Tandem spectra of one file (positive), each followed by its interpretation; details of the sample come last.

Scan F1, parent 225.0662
101.949 5.5
117.979 4.9
128.051 6.9
135.032 7.7
153.042 7.5
168.082 4.9
178.136 5.9
179.059 100.0 <C12H7N2+>
180.063 40.8
181.882 4.3
184.080 5.1
197.069 7.7 <C12H9N2O+>
198.079 6.5
207.057 51.5 <C13H7N2O+>
208.057 11.0
209.034 6.9
212.051 6.7
225.063 17.2 <precursor>
phenazine-1-carboxylic acid, O=C(O)c1cccc2nc3ccccc3nc12; C13H8N2O2, [M+H]+. No standard was run. Class: Diazanaphthalenes. A better scan would help confirm this. (p = 0.93). Retention 2.9 min.
Ranked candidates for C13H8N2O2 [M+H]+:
  phenazine-1-carboxylic acid, O=C(O)c1cccc2nc3ccccc3nc12: 0.93
  something else: 0.07

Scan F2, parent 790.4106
136.077 10.2 <C8H10NO+>
155.077 9.1
217.133 11.2 <C13H17N2O+>
229.156 60.0 <C11H21N2O3+>
230.157 9.5
233.127 15.9
245.127 9.6 <C14H17N2O2+>
261.131 16.5
286.173 24.3
287.181 5.2
337.222 5.7
383.230 100.0
384.233 22.2
408.191 11.9
505.254 5.8
530.303 15.3
562.268 6.0
790.417 20.7 <precursor>
Tentative composition C41H56N7O9+. A better scan would help confirm this. (p = 0.71). Retention 3.0 min.
Ranked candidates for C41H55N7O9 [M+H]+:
  CCC(C)C(NC(=O)C1CCCN1C(=O)CNC(=O)C1CCCN1C(=O)C(Cc1ccccc1)NC(=O)C1CCCN1C(=O)C(N)Cc1ccc(O)cc1)C(=O)O: 0.38
  something else: 0.62

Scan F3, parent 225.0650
116.978 4.8
130.040 11.7
140.985 8.3
151.038 6.9
152.052 19.5
153.045 8.3
169.108 5.0
170.071 6.4
171.059 7.6
178.940 4.8
179.059 100.0 <C12H7N2+>
180.060 36.4
181.068 11.4
184.069 5.3
197.072 12.9 <C12H9N2O+>
207.053 62.1 <C13H7N2O+>
208.066 6.4
225.064 26.4 <precursor>
Tentatively phenazine-1-carboxylic acid, O=C(O)c1cccc2nc3ccccc3nc12 (C13H8N2O2, [M+H]+). A better scan would help confirm this. (p = 0.51). Retention 3.2 min.
Ranked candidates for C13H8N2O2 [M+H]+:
  phenazine-1-carboxylic acid, O=C(O)c1cccc2nc3ccccc3nc12: 0.51
  something else: 0.49

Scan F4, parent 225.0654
101.948 3.6
120.044 3.6
152.052 18.4
154.057 2.8
159.066 3.3
170.062 3.8
177.046 3.8
179.060 100.0 <C12H7N2+>
180.062 18.1
180.977 3.4
181.074 4.6 <C12H9N2+>
183.061 2.8
197.067 4.1
207.054 29.2 <C13H7N2O+>
208.055 4.0
210.014 2.7
212.046 3.6
225.068 18.8 <precursor>
phenazine-1-carboxylic acid, O=C(O)c1cccc2nc3ccccc3nc12; C13H8N2O2, [M+H]+. No standard was run. Class: Diazanaphthalenes. A better scan would help confirm this. (p = 0.90). Retention 3.2 min.
Ranked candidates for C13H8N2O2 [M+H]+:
  phenazine-1-carboxylic acid, O=C(O)c1cccc2nc3ccccc3nc12: 0.90
  something else: 0.10

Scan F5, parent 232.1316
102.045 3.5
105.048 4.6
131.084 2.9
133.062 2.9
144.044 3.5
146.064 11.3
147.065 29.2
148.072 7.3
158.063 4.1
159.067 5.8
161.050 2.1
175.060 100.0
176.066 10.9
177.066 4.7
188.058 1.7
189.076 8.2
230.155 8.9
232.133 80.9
Tentative composition C14H18NO2+. A better scan would help confirm this. Some main peaks are unassigned, so the spectrum may be mixed. Retention 3.4 min.

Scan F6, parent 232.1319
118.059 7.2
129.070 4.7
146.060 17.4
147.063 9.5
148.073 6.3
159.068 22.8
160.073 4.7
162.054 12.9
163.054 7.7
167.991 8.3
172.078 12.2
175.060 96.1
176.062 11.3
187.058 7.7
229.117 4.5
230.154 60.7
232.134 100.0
Tentative composition C14H18NO2+. A better scan would help confirm this. Some main peaks are unassigned, so the spectrum may be mixed. Retention 3.5 min.

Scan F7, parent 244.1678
130.064 4.6 <C9H8N+>
144.044 4.1 <C9H6NO+>
147.074 3.3
159.068 40.9
160.073 11.8
161.074 3.9
164.065 4.9
172.075 22.2 <C11H10NO+>
173.082 10.7
175.061 5.6
184.077 7.9
185.078 5.0
186.095 5.7
189.104 2.6
198.091 4.1
217.121 3.2
242.156 5.9
244.169 100.0 <precursor>
C16H22NO+; most likely C16H21NO as [M+H]+. No structure assigned. Class: Quinolines and derivatives. (p = 0.81). Retention 3.5 min.

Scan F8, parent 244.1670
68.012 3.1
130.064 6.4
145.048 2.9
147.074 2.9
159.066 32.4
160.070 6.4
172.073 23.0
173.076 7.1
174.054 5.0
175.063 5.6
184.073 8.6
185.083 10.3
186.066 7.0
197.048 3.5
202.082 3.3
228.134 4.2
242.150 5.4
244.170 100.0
C16H22NO+; most likely C16H21NO as [M+H]+. No structure assigned. Retention 3.5 min.

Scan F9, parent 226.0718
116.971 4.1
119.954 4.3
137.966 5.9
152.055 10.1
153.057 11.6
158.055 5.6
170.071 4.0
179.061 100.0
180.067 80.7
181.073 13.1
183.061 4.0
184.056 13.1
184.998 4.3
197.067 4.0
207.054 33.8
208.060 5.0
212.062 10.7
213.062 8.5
[M+H]+ of C13H8N2O2, probably phenazine-1-carboxylic acid, O=C(O)c1cccc2nc3ccccc3nc12. The selected precursor is its M+1 isotope peak. (p = 0.81). Retention 3.5 min.

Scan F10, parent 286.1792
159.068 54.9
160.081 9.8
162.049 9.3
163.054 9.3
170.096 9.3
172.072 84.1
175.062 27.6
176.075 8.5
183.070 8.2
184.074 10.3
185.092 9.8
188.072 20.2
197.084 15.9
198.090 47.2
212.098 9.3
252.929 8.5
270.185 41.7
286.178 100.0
C18H24NO2+; most likely C18H23NO2 as [M+H]+. No structure assigned. Retention 3.6 min.

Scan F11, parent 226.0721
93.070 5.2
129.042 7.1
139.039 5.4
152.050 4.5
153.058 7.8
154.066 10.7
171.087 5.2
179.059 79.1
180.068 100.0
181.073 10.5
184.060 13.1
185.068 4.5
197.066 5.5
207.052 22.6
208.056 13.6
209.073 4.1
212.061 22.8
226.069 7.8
[M+H]+ of C13H8N2O2, probably phenazine-1-carboxylic acid, O=C(O)c1cccc2nc3ccccc3nc12. The selected precursor is its M+1 isotope peak. (p = 0.74). Retention 3.6 min.

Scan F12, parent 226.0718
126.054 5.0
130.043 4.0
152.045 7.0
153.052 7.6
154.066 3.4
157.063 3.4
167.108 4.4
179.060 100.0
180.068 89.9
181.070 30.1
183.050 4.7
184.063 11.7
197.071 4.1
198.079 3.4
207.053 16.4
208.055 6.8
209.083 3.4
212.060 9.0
[M+H]+ of C13H8N2O2, probably phenazine-1-carboxylic acid, O=C(O)c1cccc2nc3ccccc3nc12. The selected precursor is its M+1 isotope peak. (p = 0.73). Retention 3.6 min.

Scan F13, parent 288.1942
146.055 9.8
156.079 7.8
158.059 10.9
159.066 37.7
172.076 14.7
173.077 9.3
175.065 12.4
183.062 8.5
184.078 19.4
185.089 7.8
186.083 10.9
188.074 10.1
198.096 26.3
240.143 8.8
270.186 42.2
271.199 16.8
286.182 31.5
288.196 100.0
The ion is C18H26NO2+. Retention 3.6 min.

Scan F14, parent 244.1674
118.063 2.5
145.048 4.0
156.082 2.4
158.059 1.8
159.066 75.0
160.068 11.3
161.034 1.8
162.053 8.2
166.063 2.0
172.075 21.4 <C11H10NO+>
173.080 6.6
175.063 3.0
184.075 13.8
185.079 3.8
186.089 10.9 <C12H12NO+>
187.059 4.0
242.151 11.9
244.171 100.0 <precursor>
[M+H]+ of C16H21NO, probably HHQ, CCCCCCCc1cc(=O)c2ccccc2[nH]1. Class: Quinolines and derivatives. (p = 0.84). Retention 3.7 min.
Ranked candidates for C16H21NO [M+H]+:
  HHQ, CCCCCCCc1cc(=O)c2ccccc2[nH]1: 0.84
  something else: 0.16

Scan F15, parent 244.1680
117.054 1.5
120.038 1.6
131.859 1.7
133.047 1.5
134.012 1.5
144.036 1.5
146.061 2.2 <C9H8NO+>
159.068 50.4
160.073 4.3
161.075 1.5
172.073 19.7
173.086 4.7
175.059 3.7
184.074 6.6
185.087 2.6
188.110 1.6
242.155 6.4
244.170 100.0 <precursor>
Tentative composition C16H22NO+. A better scan would help confirm this. (p = 0.72). Retention 3.7 min.

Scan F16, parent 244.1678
103.052 3.0
104.039 3.0
120.050 3.0
145.052 2.4
158.068 3.0
159.067 100.0
160.073 7.5
166.064 3.4
172.075 40.6 <C11H10NO+>
173.079 5.1
175.058 4.8
184.075 19.7
185.082 12.1
198.081 4.8
199.093 2.8
200.083 3.6
242.153 11.5
244.170 99.6 <precursor>
C16H22NO+; most likely C16H21NO as [M+H]+. No structure assigned. (p = 0.87). Retention 3.7 min.
Ranked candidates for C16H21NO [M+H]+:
  HHQ, CCCCCCCc1cc(=O)c2ccccc2[nH]1: 0.13
  something else: 0.87

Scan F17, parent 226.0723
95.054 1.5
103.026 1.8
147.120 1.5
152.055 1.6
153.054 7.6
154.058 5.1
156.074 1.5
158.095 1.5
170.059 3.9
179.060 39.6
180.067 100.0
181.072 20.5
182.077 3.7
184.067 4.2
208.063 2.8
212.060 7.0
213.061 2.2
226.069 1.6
Tentatively phenazine-1-carboxylic acid, O=C(O)c1cccc2nc3ccccc3nc12 (C13H8N2O2, [M+H]+). The selected precursor is its M+1 isotope peak. (p = 0.68). Retention 3.8 min.

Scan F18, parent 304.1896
146.063 15.7
159.068 57.5
167.075 9.7
172.072 20.7
174.051 14.9
175.061 8.0
176.067 47.0
184.075 21.5
185.080 9.7
199.058 9.7
200.111 8.6
203.998 8.0
204.062 8.6
256.030 7.7
286.178 100.0 <C18H24NO2+>
287.176 15.5
302.163 7.5
304.192 20.4 <precursor>
The ion is C18H26NO3+. A better scan would help confirm this. (p = 0.92). Retention 3.9 min.

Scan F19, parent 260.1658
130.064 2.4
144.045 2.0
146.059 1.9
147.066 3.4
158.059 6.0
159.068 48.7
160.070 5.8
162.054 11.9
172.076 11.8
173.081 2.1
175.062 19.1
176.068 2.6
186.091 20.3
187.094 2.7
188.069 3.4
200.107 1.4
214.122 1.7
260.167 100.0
Reads as calcium adduct ion (CaC15H26N+). (p = 0.70). Retention 3.9 min.

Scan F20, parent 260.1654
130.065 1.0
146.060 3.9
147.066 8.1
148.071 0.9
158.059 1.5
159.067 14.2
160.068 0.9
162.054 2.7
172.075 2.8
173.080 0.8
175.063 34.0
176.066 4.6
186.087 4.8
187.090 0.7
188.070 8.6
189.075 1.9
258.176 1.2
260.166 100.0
Reads as calcium adduct ion (CaC15H26N+). (p = 0.70). Retention 4.0 min.

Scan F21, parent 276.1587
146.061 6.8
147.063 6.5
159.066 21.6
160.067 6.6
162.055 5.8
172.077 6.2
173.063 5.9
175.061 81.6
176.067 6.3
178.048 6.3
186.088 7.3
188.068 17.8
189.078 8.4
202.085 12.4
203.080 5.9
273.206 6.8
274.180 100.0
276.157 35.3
C16H22NO3+; most likely C16H21NO3 as [M+H]+. No structure assigned. Retention 4.0 min.

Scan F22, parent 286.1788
156.074 5.1
158.058 9.4
159.066 59.8
162.056 7.5 <C9H8NO2+>
172.078 13.0
175.065 31.1
176.072 6.6 <C10H10NO2+>
183.066 7.2
184.076 17.4 <C12H10NO+>
185.081 7.9
186.078 5.7
188.068 8.6
198.091 35.1 <C13H12NO+>
199.095 8.7
212.110 10.8
270.185 7.5
284.204 12.7
286.181 100.0 <precursor>
Tentatively 1-hydroxy-2-(non-1-en-1-yl)quinolin-4-one, CCCCCCCC=Cc1cc(=O)c2ccccc2n1O (C18H23NO2, [M+H]+). Class: Quinolines and derivatives. (p = 0.58). Retention 4.0 min.
Ranked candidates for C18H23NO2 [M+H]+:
  1-hydroxy-2-(non-1-en-1-yl)quinolin-4-one, CCCCCCCC=Cc1cc(=O)c2ccccc2n1O: 0.58
  CCCCCC=CCc1c(C)c(O)c2ccccc2[n+]1[O-]: 0.15
  something else: 0.27

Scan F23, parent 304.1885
146.060 24.2 <C9H8NO+>
147.071 12.4
159.069 46.2
175.061 37.9
175.188 9.4
176.069 40.3 <C10H10NO2+>
186.052 59.7
188.069 15.3 <C11H10NO2+>
196.977 9.4
201.082 10.2
202.058 10.5
214.091 32.5
256.161 21.2
257.143 9.1
284.197 10.2
286.179 100.0 <C18H24NO2+>
287.180 24.2
302.180 32.3
Tentative composition C18H26NO3+. A better scan would help confirm this. (p = 0.85). Retention 4.0 min.

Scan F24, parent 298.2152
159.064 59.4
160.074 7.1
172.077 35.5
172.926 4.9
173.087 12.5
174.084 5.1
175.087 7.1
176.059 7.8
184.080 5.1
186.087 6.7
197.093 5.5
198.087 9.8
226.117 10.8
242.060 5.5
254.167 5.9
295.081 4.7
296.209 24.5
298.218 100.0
Tentative composition C20H28NO+. A better scan would help confirm this. Retention 4.0 min.

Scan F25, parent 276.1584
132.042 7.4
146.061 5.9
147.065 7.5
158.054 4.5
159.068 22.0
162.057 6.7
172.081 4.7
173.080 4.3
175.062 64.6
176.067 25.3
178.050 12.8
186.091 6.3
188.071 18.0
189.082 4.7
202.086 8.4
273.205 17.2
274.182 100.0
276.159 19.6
The ion is C16H22NO3+. Retention 4.1 min.

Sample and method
Organism: Pseudomonas aeruginosa
Acquired on: microTOF LC
Preparation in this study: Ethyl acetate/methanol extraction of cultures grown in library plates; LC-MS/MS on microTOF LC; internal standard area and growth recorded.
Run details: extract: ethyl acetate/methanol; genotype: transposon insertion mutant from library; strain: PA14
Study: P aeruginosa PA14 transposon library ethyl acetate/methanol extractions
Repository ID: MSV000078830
